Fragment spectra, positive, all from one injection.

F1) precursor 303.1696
81.070   2.6 | 84.081   2.0 | 93.070   2.3 | 95.085   2.4 | 109.101   2.3 | 120.081   2.3 | 121.101   2.9 | 124.076   24.6 (C7H10NO+ (C10H13NO2 lost)) | 138.091   4.3 (C8H12NO+ (C9H11NO2 lost)) | 180.102   100.0 (C10H14NO2+ (C7H9NO lost)) | 181.106   12.1 | 229.134   5.4 (C14H17N2O+ (C3H6O2 lost)) | 257.129   26.7 (C15H17N2O2+ (C2H6O lost)) | 258.112   3.1 | 258.135   3.8 | 285.123   2.9 | 303.170   4.7 (precursor)
Interpretation: Ion formula probably C17H23N2O3+. This scan alone may not settle the call. Confidence 0.71. Eluted at 180 s.

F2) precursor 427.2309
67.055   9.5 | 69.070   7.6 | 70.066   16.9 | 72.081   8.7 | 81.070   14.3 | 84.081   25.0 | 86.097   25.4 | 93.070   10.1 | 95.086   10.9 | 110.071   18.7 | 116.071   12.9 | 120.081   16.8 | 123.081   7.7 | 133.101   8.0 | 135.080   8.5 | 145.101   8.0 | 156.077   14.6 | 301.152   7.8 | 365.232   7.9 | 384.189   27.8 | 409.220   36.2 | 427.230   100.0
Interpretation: Mass differences fit H2O to 409.220. Fragments with one fitting formula: 145.101 C11H13+, 120.081 C8H10N+, 116.071 C5H10NO2+, 95.086 C7H11+, 93.070 C7H9+, 86.097 C5H12N+, 84.081 C5H10N+, 81.070 C6H9+, 72.081 C4H10N+, 70.066 C4H8N+, 69.070 C5H9+, 67.055 C5H7+. Commonly read as 120.081 (phenylalanine immonium), 86.097 (leucine or isoleucine immonium), 84.081 (lysine or pipecolate immonium), though other structures fit. Eluted at 180 s.

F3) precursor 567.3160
70.066   29.9 (C4H8N+) | 72.081   17.9 (C4H10N+) | 84.045   4.9 (C4H6NO+) | 84.081   28.7 (C5H10N+) | 86.097   33.8 (C5H12N+) | 93.070   4.7 (C7H9+) | 95.049   4.8 (C6H7O+) | 104.107   4.5 (C5H14NO+) | 110.071   16.8 (C5H8N3+) | 116.071   21.6 (C5H10NO2+) | 120.081   22.0 (C8H10N+) | 126.091   6.1 (C7H12NO+) | 130.086   4.8 (C6H12NO2+) | 140.069   4.5 (C5H11NNaO2+) | 166.086   28.4 (C9H12NO2+) | 180.102   30.0 (C10H14NO2+) | 345.182   100.0 | 346.185   22.4 | 442.233   56.8 | 443.238   17.1 | 470.267   20.8 (C26H36N3O5+ (C3H8NNaO lost)) | 567.313   78.2 (precursor)
Interpretation: Ion formula probably C29H44N4NaO6+. Another ion of the same compound would help confirm this. Confidence 0.56. Eluted at 180 s.

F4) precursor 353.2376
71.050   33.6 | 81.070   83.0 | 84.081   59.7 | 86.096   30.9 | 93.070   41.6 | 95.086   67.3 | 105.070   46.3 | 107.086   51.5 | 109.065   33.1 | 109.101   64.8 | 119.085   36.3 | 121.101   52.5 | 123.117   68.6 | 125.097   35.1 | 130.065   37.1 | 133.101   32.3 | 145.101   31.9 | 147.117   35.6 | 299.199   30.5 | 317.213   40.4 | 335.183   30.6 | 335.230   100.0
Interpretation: Fragments with one fitting formula: 147.117 C11H15+, 145.101 C11H13+, 130.065 C9H8N+, 125.097 C8H13O+, 123.117 C9H15+, 119.085 C9H11+, 109.101 C8H13+, 107.086 C8H11+, 105.070 C8H9+, 95.086 C7H11+, 93.070 C7H9+, 86.096 C5H12N+, 84.081 C5H10N+, 81.070 C6H9+. Commonly read as 130.065 (indole methylene), 86.096 (leucine or isoleucine immonium), 84.081 (lysine or pipecolate immonium), though other structures fit. Tentative formulas, best first: C14H33N4O6+ (95% of fragment height). Eluted at 180 s.

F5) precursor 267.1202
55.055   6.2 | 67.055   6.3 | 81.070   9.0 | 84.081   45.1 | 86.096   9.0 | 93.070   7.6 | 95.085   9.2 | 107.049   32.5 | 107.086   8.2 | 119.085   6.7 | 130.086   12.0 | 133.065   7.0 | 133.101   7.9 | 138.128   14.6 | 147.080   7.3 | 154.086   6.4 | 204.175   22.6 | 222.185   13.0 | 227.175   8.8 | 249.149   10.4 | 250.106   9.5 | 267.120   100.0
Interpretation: Fragments with one fitting formula: 107.086 C8H11+, 95.085 C7H11+, 93.070 C7H9+, 86.096 C5H12N+, 84.081 C5H10N+, 81.070 C6H9+, 67.055 C5H7+, 55.055 C4H7+. Commonly read as 86.096 (leucine or isoleucine immonium), 84.081 (lysine or pipecolate immonium), though other structures fit. Eluted at 180 s.

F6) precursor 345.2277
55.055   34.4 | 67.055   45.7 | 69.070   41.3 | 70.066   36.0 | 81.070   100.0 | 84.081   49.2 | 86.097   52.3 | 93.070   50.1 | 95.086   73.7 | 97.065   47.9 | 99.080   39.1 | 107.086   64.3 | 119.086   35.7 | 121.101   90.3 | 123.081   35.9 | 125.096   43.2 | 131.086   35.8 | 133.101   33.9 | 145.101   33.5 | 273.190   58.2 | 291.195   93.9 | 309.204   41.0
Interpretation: Mass differences fit 3 H2O to 291.195. Fragments with one fitting formula: 145.101 C11H13+, 131.086 C10H11+, 119.086 C9H11+, 107.086 C8H11+, 95.086 C7H11+, 93.070 C7H9+, 86.097 C5H12N+, 84.081 C5H10N+, 81.070 C6H9+, 70.066 C4H8N+, 69.070 C5H9+, 67.055 C5H7+, 55.055 C4H7+. Commonly read as 86.097 (leucine or isoleucine immonium), 84.081 (lysine or pipecolate immonium), 70.066 (proline immonium), though other structures fit. Eluted at 181 s.

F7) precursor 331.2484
67.055   14.1 (C5H7+) | 81.070   22.5 (C6H9+) | 93.070   14.2 (C7H9+) | 95.086   24.5 (C7H11+) | 107.049   56.4 (C7H7O+) | 107.086   15.3 (C8H11+) | 109.101   15.6 (C8H13+) | 121.101   24.0 | 123.044   30.4 (C7H7O2+) | 133.065   100.0 (C9H9O+ (C9H26O4 lost)) | 135.117   17.1 (C10H15+ (C8H20O5 lost)) | 149.060   51.3 (C9H9O2+ (C9H26O3 lost)) | 153.018   18.8 | 165.055   19.0 | 249.091   17.5 | 271.060   36.3 | 277.086   46.3 | 277.216   17.7 (C18H29O2+ (3 H2O lost)) | 279.101   22.1 | 295.096   48.6 | 297.112   43.8 | 315.122   33.7
Interpretation: Ion formula probably C18H35O5+. Confidence 0.50. Eluted at 182 s.

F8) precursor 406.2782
81.070   99.6 (C6H9+) | 84.081   68.3 | 86.097   45.8 | 93.070   62.2 (C7H9+) | 95.086   100.0 (C7H11+) | 105.070   42.1 (C8H9+) | 107.085   79.2 (C8H11+) | 109.065   44.5 (C7H9O+) | 109.101   79.3 (C8H13+) | 119.086   58.0 (C9H11+) | 121.101   63.4 | 123.117   77.7 (C9H15+) | 133.102   48.6 | 135.117   43.4 (C10H15+) | 145.101   46.8 (C11H13+) | 147.117   47.2 (C11H15+) | 159.117   50.6 (C12H15+) | 167.107   41.3 (C10H15O2+) | 211.149   41.1 (C16H19+ (C4H21NO7 lost)) | 335.221   92.1 (C20H31O4+ (H9NO3 lost)) | 353.248   94.0 | 371.260   69.1
Interpretation: Ion formula probably C20H40NO7+. This scan alone may not settle the call. Confidence 0.75. Eluted at 182 s.

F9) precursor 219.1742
56.965   1.7 | 107.049   3.3 (C7H7O+ (C8H16 lost)) | 119.086   0.7 | 121.065   0.9 (C8H9O+ (C7H14 lost)) | 121.101   1.3 | 133.065   1.6 (C9H9O+ (C6H14 lost)) | 133.101   0.9 | 135.081   0.7 (C9H11O+ (C6H12 lost)) | 145.101   0.7 | 161.096   0.6 | 161.132   0.8 (C12H17+ (C3H6O lost)) | 173.132   0.6 | 177.038   0.9 | 183.073   1.0 | 186.044   4.5 | 191.144   1.1 (C13H19O+ (C2H4 lost)) | 195.049   2.9 | 201.128   0.7 | 203.143   17.0 (C14H19O+ (CH4 lost)) | 204.055   0.8 | 204.147   2.8 | 219.175   100.0 (precursor)
Interpretation: Ion formula probably C15H23O+. Confidence 0.74. Eluted at 183 s.
Possible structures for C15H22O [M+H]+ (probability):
- 38% 3,5-Di-tert-butylbenzaldehyde, CC(C)(C)c1cc(C=O)cc(C(C)(C)C)c1
- 62% something else

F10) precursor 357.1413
81.070   31.1 (C6H9+) | 84.081   19.1 (C5H10N+) | 86.097   28.9 (C5H12N+) | 93.070   19.9 (C7H9+) | 95.086   31.8 (C7H11+) | 107.086   24.4 (C8H11+) | 109.065   18.5 (C7H9O+) | 109.101   32.5 (C8H13+) | 121.101   23.3 | 123.117   17.2 (C9H15+) | 146.064   64.1 | 153.091   34.9 (C9H13O2+) | 162.058   25.1 | 194.063   44.7 | 210.058   90.0 | 229.158   37.4 (C16H21O+ (CHN2NaO4 lost)) | 247.133   20.3 (C15H19O3+ (C2H3N2NaO2 lost)) | 275.164   36.8 | 281.125   29.2 (C15H18N2NaO2+ (C2H4O3 lost)) | 325.116   100.0 (C16H18N2NaO4+ (CH4O lost)) | 326.119   17.9 | 357.139   35.0 (precursor)
Interpretation: Likely formula C17H22N2O5 ([M+Na]+, ion C17H22N2NaO5+). Another ion of the same compound would help confirm this. Confidence 0.78. Eluted at 183 s.

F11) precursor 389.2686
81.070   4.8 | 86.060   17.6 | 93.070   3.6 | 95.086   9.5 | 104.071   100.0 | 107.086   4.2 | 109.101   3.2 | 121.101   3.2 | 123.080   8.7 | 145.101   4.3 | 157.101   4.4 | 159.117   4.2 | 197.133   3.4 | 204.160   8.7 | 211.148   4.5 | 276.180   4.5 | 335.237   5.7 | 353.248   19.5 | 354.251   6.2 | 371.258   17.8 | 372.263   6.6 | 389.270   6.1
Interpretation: Ion formula probably C24H37O4+. Some main peaks are unassigned, so the spectrum may be mixed. Eluted at 184 s.

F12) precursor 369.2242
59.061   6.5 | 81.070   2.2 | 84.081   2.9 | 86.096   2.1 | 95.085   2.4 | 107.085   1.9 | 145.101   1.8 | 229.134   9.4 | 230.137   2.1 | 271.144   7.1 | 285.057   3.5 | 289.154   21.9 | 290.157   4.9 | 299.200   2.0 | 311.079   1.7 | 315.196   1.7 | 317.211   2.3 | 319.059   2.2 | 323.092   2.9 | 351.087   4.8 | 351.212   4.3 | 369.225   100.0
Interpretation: Mass differences fit H2O to 351.212. Fragments with one fitting formula: 145.101 C11H13+, 107.085 C8H11+, 95.085 C7H11+, 86.096 C5H12N+, 84.081 C5H10N+, 81.070 C6H9+, 59.061 C2H7N2+. Tentative formulas, best first: C16H29N6O4+ (69% of fragment height). Eluted at 185 s.

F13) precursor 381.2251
81.070   7.4 (C6H9+) | 84.081   5.3 | 91.054   7.5 (C7H7+) | 93.070   4.9 (C7H9+) | 95.086   7.5 (C7H11+) | 105.070   14.9 (C8H9+) | 107.085   6.5 (C8H11+) | 119.085   7.7 (C9H11+) | 147.044   18.3 (C9H7O2+) | 147.117   43.3 (C11H15+) | 175.112   100.0 (C12H15O+) | 176.115   13.1 | 193.122   81.6 (C12H17O2+ (C9H16O4 lost)) | 194.126   10.0 | 235.145   11.4 | 273.184   5.5 (C18H25O2+ (C3H8O4 lost)) | 327.193   4.9 | 345.206   50.1 (C21H29O4+ (2 H2O lost)) | 346.209   13.2 | 363.217   62.5 (C21H31O5+ (H2O lost)) | 364.219   16.3 | 381.226   6.8 (precursor)
Interpretation: Ion formula probably C21H33O6+. This scan alone may not settle the call. Confidence 0.87. Eluted at 185 s.

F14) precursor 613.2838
70.066   30.4 (C4H8N+) | 72.081   18.9 (C4H10N+) | 84.081   22.9 (C5H10N+) | 86.097   34.2 (C5H12N+) | 89.060   25.8 (C4H9O2+) | 110.071   12.1 | 116.071   14.9 (C5H10NO2+) | 120.081   13.1 (C8H10N+) | 126.022   34.9 (C2H8NO3S+) | 180.102   11.9 (C10H14NO2+) | 202.084   18.5 | 208.064   13.8 (C7H14NO4S+) | 227.143   14.6 (C16H19O+) | 313.150   11.0 | 319.242   18.3 | 337.252   40.7 | 462.267   100.0 (C22H40NO9+ (C4H9NOS2 lost)) | 463.273   39.1 | 480.277   29.7 | 481.282   14.9 (C23H45O8S+ (C3H4N2O2S lost)) | 498.289   12.3 (C23H48NO6S2+ (C3HNO4 lost)) | 516.300   12.8 (C26H46NO7S+ (H3NO3S lost))
Interpretation: Ion formula probably C26H49N2O10S2+. Confidence 0.56. Eluted at 188 s.
Possible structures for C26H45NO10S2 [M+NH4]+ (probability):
- 12% 3-Sulfocholyltaurine, CC(CCC(=O)NCCS(=O)(=O)O)C1CCC2C3C(O)CC4CC(OS(=O)(=O)O)CCC4(C)C3CC(O)C12C
- 88% something else

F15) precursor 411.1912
67.055   3.3 | 72.081   4.8 (C4H10N+) | 81.070   5.4 (C6H9+) | 89.107   4.6 (C4H13N2+) | 95.086   4.7 (C7H11+) | 97.101   4.2 (C7H13+) | 109.101   2.9 | 125.096   6.1 (C8H13O+) | 145.028   20.3 (C9H5O2+) | 147.044   35.7 (C9H7O2+ coumaroyl acylium) | 148.047   3.4 | 177.055   100.0 (C10H9O3+ feruloyl acylium) | 178.058   10.2 | 189.112   8.0 (C9H17O4+) | 218.118   5.1 (C13H16NO2+ from *CCCCNC(=O)C=Cc1ccc(O)cc1) | 235.144   25.3 (C13H19N2O2+ from *NCCCCNC(=O)C=Cc1ccc(O)cc1) | 236.148   3.7 | 265.154   19.5 (C14H21N2O3+ (C9H6O2 lost)) | 266.158   3.2 | 277.216   10.4 | 279.231   6.4 | 393.226   4.8
Interpretation: [M+H]+ of C23H26N2O5, probably COc1cc(C=CC(=O)NCCCCNC(=O)C=Cc2ccc(O)cc2)ccc1O. Likely class: Cinnamic acids and derivatives. Confidence 0.71. Eluted at 189 s.
Possible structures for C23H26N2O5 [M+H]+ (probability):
- 71% COc1cc(C=CC(=O)NCCCCNC(=O)C=Cc2ccc(O)cc2)ccc1O
- 4% Coumaroyl feruloylputrescine, COc1cc(C=CC(=O)N(CCCCN)C(=O)C=Cc2ccc(O)cc2)ccc1O
- 25% something else

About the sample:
Sample origin: Mus musculus
Mass spectrometer: Q Exactive
Preparation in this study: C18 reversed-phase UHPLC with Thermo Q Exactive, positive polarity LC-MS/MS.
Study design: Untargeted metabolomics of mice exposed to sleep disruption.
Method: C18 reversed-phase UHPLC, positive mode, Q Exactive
Treatment: sleep disruption (group not specified)
Strain: C57BL/6N
Dataset: ONR MouseStudy
